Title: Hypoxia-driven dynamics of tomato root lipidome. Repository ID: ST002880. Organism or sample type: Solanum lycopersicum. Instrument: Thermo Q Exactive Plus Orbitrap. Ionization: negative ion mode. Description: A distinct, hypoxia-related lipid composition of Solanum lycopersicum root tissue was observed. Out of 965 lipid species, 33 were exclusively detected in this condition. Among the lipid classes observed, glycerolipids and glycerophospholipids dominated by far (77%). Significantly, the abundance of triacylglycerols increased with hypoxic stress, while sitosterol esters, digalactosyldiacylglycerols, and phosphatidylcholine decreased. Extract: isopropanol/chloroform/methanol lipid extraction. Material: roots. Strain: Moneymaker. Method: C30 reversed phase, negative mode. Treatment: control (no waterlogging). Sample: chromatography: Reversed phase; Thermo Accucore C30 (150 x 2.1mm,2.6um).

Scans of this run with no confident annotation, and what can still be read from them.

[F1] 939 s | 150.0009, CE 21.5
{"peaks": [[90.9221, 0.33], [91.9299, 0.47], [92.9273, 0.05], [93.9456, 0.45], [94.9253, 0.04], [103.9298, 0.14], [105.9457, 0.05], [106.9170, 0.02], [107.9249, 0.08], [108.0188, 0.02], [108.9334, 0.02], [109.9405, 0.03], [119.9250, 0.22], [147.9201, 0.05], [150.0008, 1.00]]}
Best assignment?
Reads as inorganic or metal-containing ion. Estimated probability 0.80. The spectrum may be mixed.

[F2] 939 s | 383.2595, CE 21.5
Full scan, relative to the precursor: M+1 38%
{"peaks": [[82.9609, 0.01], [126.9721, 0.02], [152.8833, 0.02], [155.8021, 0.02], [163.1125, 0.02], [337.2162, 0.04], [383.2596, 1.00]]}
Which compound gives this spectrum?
Precursor loses C2H6O to 337.2162. Tentative composition C25H35O3-.

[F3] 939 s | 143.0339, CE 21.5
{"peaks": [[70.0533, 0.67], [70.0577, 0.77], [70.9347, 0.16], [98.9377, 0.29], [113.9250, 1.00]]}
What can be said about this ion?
Reads as inorganic or metal-containing ion. This scan alone may not settle the call. Estimated probability 0.78. The spectrum may be mixed.

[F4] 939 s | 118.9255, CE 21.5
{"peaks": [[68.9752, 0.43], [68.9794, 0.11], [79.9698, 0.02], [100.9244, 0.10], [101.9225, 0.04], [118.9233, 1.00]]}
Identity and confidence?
Reads as inorganic or metal-containing ion. Estimated probability 0.65. The spectrum may be mixed.

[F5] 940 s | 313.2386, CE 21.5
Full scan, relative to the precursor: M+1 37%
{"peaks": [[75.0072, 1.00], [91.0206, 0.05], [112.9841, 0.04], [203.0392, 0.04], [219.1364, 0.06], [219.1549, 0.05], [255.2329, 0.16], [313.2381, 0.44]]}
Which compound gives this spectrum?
C18H33O4-; most likely C18H34O4 as [M-H]-. No structure assigned. Some main peaks are unassigned, so the spectrum may be mixed.

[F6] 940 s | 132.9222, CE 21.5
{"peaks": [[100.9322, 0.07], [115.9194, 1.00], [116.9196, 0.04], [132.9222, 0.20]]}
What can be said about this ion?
Reads as inorganic or metal-containing ion. Estimated probability 0.80.

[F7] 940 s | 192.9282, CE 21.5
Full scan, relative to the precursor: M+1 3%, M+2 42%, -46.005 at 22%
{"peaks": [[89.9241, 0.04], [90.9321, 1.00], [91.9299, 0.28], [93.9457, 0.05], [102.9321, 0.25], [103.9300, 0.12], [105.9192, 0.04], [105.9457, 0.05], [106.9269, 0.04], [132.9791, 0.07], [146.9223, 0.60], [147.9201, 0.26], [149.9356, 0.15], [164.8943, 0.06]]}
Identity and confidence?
Reads as inorganic or metal-containing ion. Estimated probability 0.80.

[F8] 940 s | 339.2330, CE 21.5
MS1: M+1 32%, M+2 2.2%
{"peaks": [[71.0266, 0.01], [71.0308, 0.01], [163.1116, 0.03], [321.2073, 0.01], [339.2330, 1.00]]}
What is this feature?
The ion is C23H31O2-. This scan alone may not settle the call.

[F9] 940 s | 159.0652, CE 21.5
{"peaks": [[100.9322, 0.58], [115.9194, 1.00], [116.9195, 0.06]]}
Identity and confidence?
Reads as inorganic or metal-containing ion. Estimated probability 0.80. The spectrum may be mixed.

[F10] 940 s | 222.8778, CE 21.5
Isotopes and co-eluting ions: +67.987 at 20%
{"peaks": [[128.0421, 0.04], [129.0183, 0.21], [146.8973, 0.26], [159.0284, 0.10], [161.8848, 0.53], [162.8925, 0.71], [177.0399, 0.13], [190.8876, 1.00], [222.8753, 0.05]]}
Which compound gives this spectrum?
Reads as inorganic or metal-containing ion. Estimated probability 0.80.

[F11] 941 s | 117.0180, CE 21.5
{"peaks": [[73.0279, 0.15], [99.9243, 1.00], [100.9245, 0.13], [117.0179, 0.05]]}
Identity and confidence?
Reads as inorganic or metal-containing ion. Estimated probability 0.80. The spectrum may be mixed.

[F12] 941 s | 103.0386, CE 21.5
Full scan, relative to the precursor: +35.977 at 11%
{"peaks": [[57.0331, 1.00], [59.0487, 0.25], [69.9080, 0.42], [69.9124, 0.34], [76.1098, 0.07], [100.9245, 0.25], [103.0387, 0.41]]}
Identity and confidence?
Precursor loses CO2 to 59.0487, CH2O2 to 57.0331.

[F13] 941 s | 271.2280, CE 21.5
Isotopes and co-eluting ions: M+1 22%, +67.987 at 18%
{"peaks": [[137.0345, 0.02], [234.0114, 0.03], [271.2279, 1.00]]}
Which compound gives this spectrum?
Tentative composition C16H31O3-. This scan alone may not settle the call.

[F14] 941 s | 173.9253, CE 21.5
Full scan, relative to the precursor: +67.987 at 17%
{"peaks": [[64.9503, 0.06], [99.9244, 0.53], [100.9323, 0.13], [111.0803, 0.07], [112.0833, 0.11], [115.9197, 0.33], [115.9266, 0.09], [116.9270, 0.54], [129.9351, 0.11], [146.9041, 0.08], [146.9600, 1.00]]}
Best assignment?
Reads as inorganic or metal-containing ion. Estimated probability 0.80.

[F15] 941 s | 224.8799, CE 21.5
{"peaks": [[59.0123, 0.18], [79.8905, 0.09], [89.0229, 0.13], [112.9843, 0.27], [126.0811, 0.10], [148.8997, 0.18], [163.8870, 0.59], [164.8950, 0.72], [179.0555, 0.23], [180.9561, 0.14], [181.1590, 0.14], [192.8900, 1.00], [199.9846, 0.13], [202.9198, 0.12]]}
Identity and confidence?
Reads as inorganic or metal-containing ion. Estimated probability 0.80. The spectrum may be mixed.

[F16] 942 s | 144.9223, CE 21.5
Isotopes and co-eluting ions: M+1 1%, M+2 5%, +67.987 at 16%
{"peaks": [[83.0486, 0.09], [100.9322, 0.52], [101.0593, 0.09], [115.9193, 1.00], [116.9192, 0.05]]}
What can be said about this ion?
Reads as inorganic or metal-containing ion. Estimated probability 0.80.

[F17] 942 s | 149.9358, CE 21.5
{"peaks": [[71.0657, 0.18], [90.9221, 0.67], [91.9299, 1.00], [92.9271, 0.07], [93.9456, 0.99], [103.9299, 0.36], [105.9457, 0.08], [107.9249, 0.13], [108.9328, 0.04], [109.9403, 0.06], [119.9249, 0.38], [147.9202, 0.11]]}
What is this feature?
Reads as inorganic or metal-containing ion. Estimated probability 0.80.

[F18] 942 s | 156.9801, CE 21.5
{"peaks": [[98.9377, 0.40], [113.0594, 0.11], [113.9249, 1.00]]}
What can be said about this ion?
Reads as inorganic or metal-containing ion. Estimated probability 0.80.

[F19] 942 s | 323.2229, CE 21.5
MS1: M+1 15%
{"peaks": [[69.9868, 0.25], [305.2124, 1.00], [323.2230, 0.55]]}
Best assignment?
Precursor loses H2O to 305.2124. Tentative composition C19H31O4-. Estimated probability 0.87.
